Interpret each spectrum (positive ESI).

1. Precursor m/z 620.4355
[87.0424:3.0] [C4H7O2+]
[89.0600:6.5] [C4H9O2+]
[133.0853:6.1] [C6H13O3+]
[165.0907:4.0] [C10H13O2+]
[177.1117:4.4] [C8H17O4+]
[209.1151:3.5] [C12H17O3+]
[221.1380:4.1] [C10H21O5+]
[233.1876:6.8] [C16H25O+]
[277.2148:5.2] [C18H29O2+]
[278.2185:2.6]
[491.2856:2.7] [C24H43O10+ (C8H19N lost)]
[603.4083:27.4] [C32H59O10+ (NH3 lost)]
[604.4123:11.4]
[620.4367:100.0] [C32H62NO10+ (precursor)]
Assignment: Tentatively Igepal CA, CC(C)(C)CC(C)(C)c1ccc(OCCOCCOCCOCCOCCOCCOCCOCCOCCO)cc1 (C32H58O10, [M+NH4]+). Likely class: Benzene and substituted derivatives. It comes off at 8.6 min.
Candidates for C32H58O10 [M+NH4]+, with the chance of each: Igepal CA, CC(C)(C)CC(C)(C)c1ccc(OCCOCCOCCOCCOCCOCCOCCOCCOCCO)cc1: 57% | CCCCCCCCc1ccc(OCCOCCOCCOCCOCCOCCOCCOCCOCCO)cc1: 13% | other: 30%

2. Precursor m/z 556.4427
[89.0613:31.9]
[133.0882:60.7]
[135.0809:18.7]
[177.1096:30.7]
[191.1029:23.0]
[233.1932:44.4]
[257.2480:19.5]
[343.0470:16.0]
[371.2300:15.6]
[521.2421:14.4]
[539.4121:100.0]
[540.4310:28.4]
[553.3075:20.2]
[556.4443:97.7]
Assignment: Tentative composition C28H62NO9+. It comes off at 8.4 min.

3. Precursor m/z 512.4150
[89.0606:20.1] [C4H9O2+]
[90.0606:10.1]
[107.0689:13.7] [C4H11O3+]
[133.0842:28.2] [C6H13O3+]
[177.1109:16.5] [C8H17O4+]
[233.1825:17.6]
[277.2154:25.7] [C18H29O2+]
[384.4633:8.9]
[403.2314:17.9]
[403.2701:12.0]
[495.3871:100.0] [C26H55O8+ (NH3 lost)]
[496.4100:25.7]
[509.2847:15.9]
[512.4146:72.4] [C26H58NO8+ (precursor)]
Assignment: [M+NH4]+ of C26H54O8; a weak lead is Dodecylheptaglycol, CCCCCCCCCCCCOCCOCCOCCOCCOCCOCCOCCO or something close to it. Likely class: Organooxygen compounds. A better scan would help confirm this. It comes off at 8.4 min.
Candidates for C26H54O8 [M+NH4]+, with the chance of each: Dodecylheptaglycol, CCCCCCCCCCCCOCCOCCOCCOCCOCCOCCOCCO: 63% | other: 37%

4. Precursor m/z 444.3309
[89.0593:14.7]
[121.0627:24.4]
[122.0684:9.9]
[133.0853:13.8]
[147.0813:9.1] [C10H11O+]
[188.1004:8.2]
[227.1286:10.5] [C12H19O4+]
[277.2169:17.3]
[315.1780:100.0] [C16H27O6+ (C8H19N lost)]
[316.1791:11.9]
[427.3030:81.7] [C24H43O6+ (NH3 lost)]
[428.3070:13.8]
[429.3021:7.2]
[444.3248:22.3]
Assignment: [M+NH4]+ of C24H42O6; a weak lead is CC(C)(C)CC(C)(C)c1ccc(OCCOCCOCCOCCOCCO)cc1 or something close to it. It comes off at 8.8 min.
Candidates for C24H42O6 [M+NH4]+, with the chance of each: CC(C)(C)CC(C)(C)c1ccc(OCCOCCOCCOCCOCCO)cc1: 40% | other: 60%

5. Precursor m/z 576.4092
[87.0435:3.8] [C4H7O2+]
[89.0600:7.4] [C4H9O2+]
[121.0643:6.9] [C8H9O+]
[133.0860:13.5] [C6H13O3+]
[147.0788:4.8] [C10H11O+]
[165.0895:3.7] [C10H13O2+]
[209.1174:4.7] [C12H17O3+]
[233.1895:12.9] [C16H25O+]
[234.1908:3.5]
[277.2148:15.0] [C18H29O2+]
[447.2584:5.1] [C22H39O9+ (C8H19N lost)]
[559.3828:42.3] [C30H55O9+ (NH3 lost)]
[560.3891:19.0]
[576.4109:100.0] [C30H58NO9+ (precursor)]
Assignment: Likely Anapoe-X-114, CC(C)(C)CC(C)(C)c1ccc(OCCOCCOCCOCCOCCOCCOCCOCCO)cc1 (C30H54O9, [M+NH4]+). Likely class: Benzene and substituted derivatives. It comes off at 8.6 min.
Candidates for C30H54O9 [M+NH4]+, with the chance of each: Anapoe-X-114, CC(C)(C)CC(C)(C)c1ccc(OCCOCCOCCOCCOCCOCCOCCOCCO)cc1: 73% | CCCCCCCCc1ccc(OCCOCCOCCOCCOCCOCCOCCOCCO)cc1: 4% | other: 23%

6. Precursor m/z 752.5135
[87.0467:3.4]
[89.0586:9.5] [C4H9O2+]
[133.0810:4.6]
[147.0797:5.7] [C10H11O+]
[149.0965:3.4] [C10H13O+]
[233.1882:19.2] [C16H25O+]
[234.1924:2.8]
[277.2146:9.8] [C18H29O2+]
[278.2167:5.4]
[410.2276:2.9]
[623.3533:3.0]
[735.4941:15.8]
[736.4941:6.9]
[752.5170:100.0] [C38H74NO13+ (precursor)]
Assignment: Tentative composition C38H74NO13+. It comes off at 8.7 min.
Candidates for C38H70O13 [M+NH4]+, with the chance of each: CCCCCCCCc1ccc(OCCOCCOCCOCCOCCOCCOCCOCCOCCOCCOCCOCCO)cc1: 7% | CC(C)(C)CC(C)(C)c1ccc(OCCOCCOCCOCCOCCOCCOCCOCCOCCOCCOCCOCCO)cc1: 6% | other: 87%

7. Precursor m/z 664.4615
[89.0586:9.3] [C4H9O2+]
[121.0599:4.0]
[133.0854:12.4] [C6H13O3+]
[147.0802:3.7] [C10H11O+]
[159.1140:3.0]
[165.0869:5.9]
[177.1102:5.6] [C8H17O4+]
[233.1884:18.5] [C16H25O+]
[277.2158:13.6] [C18H29O2+]
[315.1751:3.9] [C23H23O+]
[647.4377:13.4] [C34H63O11+ (NH3 lost)]
[648.4407:5.0]
[649.4429:3.0]
[664.4608:100.0] [C34H66NO11+ (precursor)]
Assignment: Tentatively Oxtoxynol-10, CC(C)(C)CC(C)(C)c1ccc(OCCOCCOCCOCCOCCOCCOCCOCCOCCOCCO)cc1 (C34H62O11, [M+NH4]+). Likely class: Benzene and substituted derivatives. It comes off at 8.6 min.
Candidates for C34H62O11 [M+NH4]+, with the chance of each: Oxtoxynol-10, CC(C)(C)CC(C)(C)c1ccc(OCCOCCOCCOCCOCCOCCOCCOCCOCCOCCO)cc1: 56% | CCCCCCCCc1ccc(OCCOCCOCCOCCOCCOCCOCCOCCOCCOCCO)cc1: 10% | CCCCCC(C)(C)c1ccc(OCCOCCOCCOCCOCCOCCOCCOCCOCCOCCO)cc1: 4% | other: 30%

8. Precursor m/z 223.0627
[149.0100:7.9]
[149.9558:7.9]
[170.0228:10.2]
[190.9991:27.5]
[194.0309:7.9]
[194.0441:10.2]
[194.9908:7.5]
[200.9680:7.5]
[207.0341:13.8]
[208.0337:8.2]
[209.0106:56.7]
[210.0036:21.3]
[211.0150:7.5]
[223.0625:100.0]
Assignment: Likely siloxane background ion. A better scan would help confirm this. It comes off at 9.2 min.

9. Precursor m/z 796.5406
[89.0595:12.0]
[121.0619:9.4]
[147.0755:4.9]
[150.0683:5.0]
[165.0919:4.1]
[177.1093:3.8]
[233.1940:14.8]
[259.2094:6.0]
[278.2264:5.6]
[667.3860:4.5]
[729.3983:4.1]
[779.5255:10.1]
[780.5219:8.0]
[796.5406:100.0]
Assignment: Tentative composition C40H78NO14+. A better scan would help confirm this. It comes off at 8.7 min.

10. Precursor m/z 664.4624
[89.0598:6.3] [C4H9O2+]
[121.0631:2.4] [C8H9O+]
[133.0831:4.5]
[150.0652:1.9]
[177.1121:4.7] [C8H17O4+]
[233.1889:11.2] [C16H25O+]
[277.2161:6.3] [C18H29O2+]
[321.2383:1.9] [C20H33O3+]
[539.3984:1.7]
[647.4351:16.0] [C34H63O11+ (NH3 lost)]
[648.4382:11.7]
[649.4396:2.5]
[650.4474:1.7] [C33H64NO11+ (CH2 lost)]
[664.4637:100.0] [C34H66NO11+ (precursor)]
Assignment: Tentatively Oxtoxynol-10, CC(C)(C)CC(C)(C)c1ccc(OCCOCCOCCOCCOCCOCCOCCOCCOCCOCCO)cc1 (C34H62O11, [M+NH4]+). Likely class: Benzene and substituted derivatives. It comes off at 9.1 min.
Candidates for C34H62O11 [M+NH4]+, with the chance of each: Oxtoxynol-10, CC(C)(C)CC(C)(C)c1ccc(OCCOCCOCCOCCOCCOCCOCCOCCOCCOCCO)cc1: 57% | CCCCCCCCc1ccc(OCCOCCOCCOCCOCCOCCOCCOCCOCCOCCO)cc1: 10% | CCCCCC(C)(C)c1ccc(OCCOCCOCCOCCOCCOCCOCCOCCOCCOCCO)cc1: 4% | other: 29%

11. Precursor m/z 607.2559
[277.2151:2.9]
[446.2054:4.9] [C26H28N3O4+ (C9H7NO2 lost)]
[447.2145:4.2]
[459.1711:3.2]
[461.1933:3.0]
[475.2157:3.2] [C30H27N4O2+ (C5H8O4 lost)]
[491.2119:4.5] [C28H31N2O6+ (C7H4N2 lost)]
[519.2399:3.7] [C32H31N4O3+ (C3H4O3 lost)]
[547.2336:10.0] [C33H31N4O4+ (C2H4O2 lost)]
[548.2290:3.1]
[579.2645:9.6]
[580.2574:4.2]
[604.4094:9.8]
[607.2546:100.0] [C35H35N4O6+ (precursor)]
Assignment: Tentative composition C35H35N4O6+. A better scan would help confirm this. It comes off at 8.9 min.

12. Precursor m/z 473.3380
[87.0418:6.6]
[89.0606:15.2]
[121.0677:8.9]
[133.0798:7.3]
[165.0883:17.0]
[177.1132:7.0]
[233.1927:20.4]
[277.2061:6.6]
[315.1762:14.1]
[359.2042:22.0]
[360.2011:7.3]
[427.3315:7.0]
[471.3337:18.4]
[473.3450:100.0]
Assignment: Losses from the precursor: CH2O2 to 427.3315. Low-mass fragments fit 89.0606 C4H9O2+. Possible markers: 89.0606 (polyethylene glycol unit). It comes off at 8.4 min.

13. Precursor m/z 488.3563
[89.0608:6.1]
[121.0642:13.0] [C8H9O+]
[133.0864:14.9]
[147.0746:8.0]
[167.1023:7.1]
[177.1144:10.4]
[233.1910:14.1] [C16H25O+]
[277.2148:17.7]
[321.2399:7.6]
[359.2061:40.7] [C18H31O7+ (C8H19N lost)]
[359.2481:5.7]
[471.3296:100.0] [C26H47O7+ (NH3 lost)]
[472.3355:36.3]
[488.3605:90.2] [C26H50NO7+ (precursor)]
Assignment: Ion C26H50NO7+, likely [M+NH4]+ of C26H46O7; structure open. Likely class: Benzene and substituted derivatives. A better scan would help confirm this. It comes off at 8.7 min.
Candidates for C26H46O7 [M+NH4]+, with the chance of each: CC(C)(C)CC(C)(C)c1ccc(OCCOCCOCCOCCOCCOCCO)cc1: 47% | other: 53%

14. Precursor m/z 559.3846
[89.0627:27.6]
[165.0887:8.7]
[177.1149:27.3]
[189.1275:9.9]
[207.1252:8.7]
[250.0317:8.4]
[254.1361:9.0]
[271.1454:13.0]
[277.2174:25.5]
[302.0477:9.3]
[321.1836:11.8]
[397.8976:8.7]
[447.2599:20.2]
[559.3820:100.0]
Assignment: Ion formula C30H55O9+; adduct and structure open. Another ion of the same compound would help confirm this. It comes off at 8.8 min.

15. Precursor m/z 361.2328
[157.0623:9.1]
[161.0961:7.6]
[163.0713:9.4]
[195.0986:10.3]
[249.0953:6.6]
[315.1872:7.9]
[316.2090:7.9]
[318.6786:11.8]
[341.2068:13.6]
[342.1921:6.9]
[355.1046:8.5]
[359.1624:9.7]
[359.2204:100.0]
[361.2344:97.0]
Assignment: Tentative composition C20H34NaO4+. Another ion of the same compound would help confirm this. It comes off at 8.8 min.

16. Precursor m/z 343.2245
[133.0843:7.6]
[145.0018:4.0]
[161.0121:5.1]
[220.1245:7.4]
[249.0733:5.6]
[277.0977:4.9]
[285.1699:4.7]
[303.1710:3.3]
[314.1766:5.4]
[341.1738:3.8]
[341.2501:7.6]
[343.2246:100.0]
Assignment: Tentative composition C20H32NaO3+. Another ion of the same compound would help confirm this. It comes off at 9.0 min.

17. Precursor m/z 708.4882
[89.0599:10.4] [C4H9O2+]
[107.0848:3.3] [C8H11+]
[121.0639:3.1] [C8H9O+]
[133.0845:12.1] [C6H13O3+]
[165.0885:3.3]
[177.1123:6.2] [C8H17O4+]
[233.1883:10.8] [C16H25O+]
[234.1896:5.6]
[277.2135:15.8] [C18H29O2+]
[691.4653:11.8] [C36H67O12+ (NH3 lost)]
[692.4647:5.4]
[692.5066:4.2]
[693.4623:3.1]
[708.4888:100.0] [C36H70NO12+ (precursor)]
Assignment: Tentative composition C36H70NO12+. It comes off at 8.6 min.

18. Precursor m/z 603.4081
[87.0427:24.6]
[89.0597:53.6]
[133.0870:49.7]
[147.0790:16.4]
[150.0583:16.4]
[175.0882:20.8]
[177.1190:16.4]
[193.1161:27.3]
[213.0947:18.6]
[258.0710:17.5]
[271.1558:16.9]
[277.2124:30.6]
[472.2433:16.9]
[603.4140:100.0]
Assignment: Tentative composition C32H59O10+. A better scan would help confirm this. Much of the strong signal is not assigned to this ion. It comes off at 8.7 min.

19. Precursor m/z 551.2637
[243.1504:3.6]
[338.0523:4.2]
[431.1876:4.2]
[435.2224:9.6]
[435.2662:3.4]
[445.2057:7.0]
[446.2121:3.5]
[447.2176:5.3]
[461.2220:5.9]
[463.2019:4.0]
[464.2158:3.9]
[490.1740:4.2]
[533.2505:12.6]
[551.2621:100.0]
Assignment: Losses from the precursor: H2O to 533.2505. Formula candidates: C33H35N4O4+, score 0.12. It comes off at 9.1 min.

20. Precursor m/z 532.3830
[89.0592:24.9]
[121.0647:14.0] [C8H9O+]
[133.0844:21.2]
[147.0795:5.6] [C10H11O+]
[177.1092:10.5]
[209.1156:6.4] [C12H17O3+]
[233.1870:25.3] [C16H25O+]
[234.1910:11.4]
[277.2149:25.7] [C18H29O2+]
[403.2297:19.0] [C20H35O8+ (C8H19N lost)]
[404.2383:7.5]
[515.3576:83.3] [C28H51O8+ (NH3 lost)]
[516.3596:20.1]
[532.3829:100.0] [C28H54NO8+ (precursor)]
Assignment: Likely CC(C)(C)CC(C)(C)c1ccc(OCCOCCOCCOCCOCCOCCOCCO)cc1 (C28H50O8, [M+NH4]+). Likely class: Benzene and substituted derivatives. It comes off at 8.6 min.
Candidates for C28H50O8 [M+NH4]+, with the chance of each: CC(C)(C)CC(C)(C)c1ccc(OCCOCCOCCOCCOCCOCCOCCO)cc1: 74% | CCCCCC(C)(C)c1ccc(OCCOCCOCCOCCOCCOCCOCCO)cc1: 4% | other: 22%

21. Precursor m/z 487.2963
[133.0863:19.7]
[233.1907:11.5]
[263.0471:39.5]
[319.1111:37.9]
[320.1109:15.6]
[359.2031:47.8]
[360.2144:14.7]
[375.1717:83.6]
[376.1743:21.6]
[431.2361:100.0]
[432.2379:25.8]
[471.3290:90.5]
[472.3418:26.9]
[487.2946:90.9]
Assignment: Ion C29H44O4P+, likely [M+H]+ of C29H43O4P; structure open. It comes off at 8.9 min.

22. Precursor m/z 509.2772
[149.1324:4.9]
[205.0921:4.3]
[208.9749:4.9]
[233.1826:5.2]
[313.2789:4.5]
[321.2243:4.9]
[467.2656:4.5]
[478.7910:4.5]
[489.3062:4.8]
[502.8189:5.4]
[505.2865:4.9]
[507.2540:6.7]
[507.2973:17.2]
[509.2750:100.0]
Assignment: Tentative composition C29H43NaO4P+. Another ion of the same compound would help confirm this. It comes off at 8.9 min.

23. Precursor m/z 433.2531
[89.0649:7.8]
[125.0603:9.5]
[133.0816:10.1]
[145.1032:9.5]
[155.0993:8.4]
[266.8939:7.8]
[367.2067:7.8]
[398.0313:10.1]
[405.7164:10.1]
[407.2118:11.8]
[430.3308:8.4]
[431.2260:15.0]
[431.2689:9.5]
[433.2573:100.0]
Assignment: Tentative composition C23H38NaO6+. Another ion of the same compound would help confirm this. It comes off at 8.5 min.

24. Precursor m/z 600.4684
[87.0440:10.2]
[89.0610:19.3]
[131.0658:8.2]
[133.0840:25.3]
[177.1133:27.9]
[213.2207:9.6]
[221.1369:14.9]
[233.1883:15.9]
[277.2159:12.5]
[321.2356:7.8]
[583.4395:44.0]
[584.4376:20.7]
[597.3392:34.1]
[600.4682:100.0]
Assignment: Ion formula C30H66NO10+; adduct and structure open. It comes off at 8.4 min.

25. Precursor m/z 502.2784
[193.1025:14.8]
[211.0595:13.6] [C10H11O5+]
[229.0780:12.9]
[230.1484:14.8]
[266.1505:12.2]
[269.1010:13.3] [C13H17O6+]
[345.1917:11.8]
[367.1746:16.2] [C19H27O7+ (C9H13N lost)]
[368.1859:14.4] [C22H26NO4+ (C6H14O3 lost)]
[374.1579:21.0] [C20H24NO6+ (C8H16O lost)]
[385.1863:12.9]
[441.0108:12.5]
[500.2986:12.2]
[502.2800:100.0] [C28H40NO7+ (precursor)]
Assignment: Tentative composition C28H40NO7+. The call may need more than this one scan. It comes off at 8.4 min.

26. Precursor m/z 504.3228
[76.0459:5.2]
[177.1080:5.0]
[205.0739:5.9]
[263.0500:20.7]
[319.1101:31.0] [C17H20O4P+ (C12H27N lost)]
[320.1147:10.2]
[331.1190:5.5]
[375.1713:100.0] [C21H28O4P+ (C8H19N lost)]
[376.1729:21.1]
[431.2327:22.5] [C25H36O4P+ (C4H11N lost)]
[475.2667:5.3]
[476.0909:7.5]
[487.2961:87.5] [C29H44O4P+ (NH3 lost)]
[488.2957:24.7]
Assignment: Tentative composition C29H47NO4P+. It comes off at 8.9 min.
Candidates for C29H43O4P [M+NH4]+, with the chance of each: CC(C)(C)c1cc2c(c(C(C)(C)C)c1)OP(=O)(O)Oc1c(cc(C(C)(C)C)cc1C(C)(C)C)C2: 47% | other: 53%

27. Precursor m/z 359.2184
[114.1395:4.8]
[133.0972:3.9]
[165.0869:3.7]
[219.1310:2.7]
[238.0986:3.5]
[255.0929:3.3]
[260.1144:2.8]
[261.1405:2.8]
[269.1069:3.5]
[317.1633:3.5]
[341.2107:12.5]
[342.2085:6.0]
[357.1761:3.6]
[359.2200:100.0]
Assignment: Tentative composition C20H32NaO4+. It comes off at 8.9 min.

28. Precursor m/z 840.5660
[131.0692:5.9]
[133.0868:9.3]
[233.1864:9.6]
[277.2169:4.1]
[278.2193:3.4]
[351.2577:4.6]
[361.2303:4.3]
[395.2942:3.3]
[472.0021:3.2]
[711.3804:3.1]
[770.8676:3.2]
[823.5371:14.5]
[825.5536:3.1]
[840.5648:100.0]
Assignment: Tentative composition C42H82NO15+. The call may need more than this one scan. It comes off at 8.8 min.

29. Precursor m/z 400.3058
[117.0684:8.8] [C9H9+]
[121.0609:28.9]
[122.0691:12.2]
[133.0934:11.9]
[145.0475:11.6] [C6H9O4+]
[177.1116:11.9]
[233.1915:9.4]
[266.0601:10.5]
[271.1516:100.0] [C14H23O5+ (C8H19N lost)]
[272.1549:9.6]
[290.1488:9.4]
[303.1746:9.4]
[383.2772:46.8] [C22H39O5+ (NH3 lost)]
[400.2999:16.4] [C22H42NO5+ (precursor)]
Assignment: Tentatively Triton X-45(n=4), CC(C)(C)CC(C)(C)c1ccc(OCCOCCOCCOCCO)cc1 (C22H38O5, [M+NH4]+). Likely class: Benzene and substituted derivatives. A better scan would help confirm this. It comes off at 9.0 min.
Candidates for C22H38O5 [M+NH4]+, with the chance of each: Triton X-45(n=4), CC(C)(C)CC(C)(C)c1ccc(OCCOCCOCCOCCO)cc1: 52% | other: 48%

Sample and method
Species: Citrus sinensis
Mass spectrometer: maXis 4G
Material: leaf
Extract: ethanol (100%)
Title: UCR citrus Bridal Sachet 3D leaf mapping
